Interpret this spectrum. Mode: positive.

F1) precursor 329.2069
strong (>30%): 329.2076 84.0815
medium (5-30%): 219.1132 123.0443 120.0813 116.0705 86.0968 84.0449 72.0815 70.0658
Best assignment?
Tentative formulas, best first: C16H29N2O5+ (score 0.64, explains 76%). The first would be C16H28N2O5 as [M+H]+. If C16H29N2O5+: fragment formulas: 123.0443 C7H7O2+, 120.0813 C8H10N+, 116.0705 C5H10NO2+, 86.0968 C5H12N+, 84.0815 C5H10N+, 84.0449 C4H6NO+, 72.0815 C4H10N+, 70.0658 C4H8N+. Elutes at 130 s.

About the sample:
Organism or sample type: Rattus norvegicus
MS platform: Q Exactive
Study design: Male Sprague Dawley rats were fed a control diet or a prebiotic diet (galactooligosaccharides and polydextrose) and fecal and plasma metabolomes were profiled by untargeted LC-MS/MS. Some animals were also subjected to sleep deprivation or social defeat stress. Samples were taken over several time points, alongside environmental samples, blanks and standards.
Extract: methanol-water methanol-water (1:1)
Material: feces
Treatment: control diet
Method: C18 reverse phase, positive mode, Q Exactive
Time: time point 1
Latitude and longitude as deposited: 42.06 N, 87.67 W
Strain: Sprague Dawley
Project: ONR Primary - Stool and Plasma
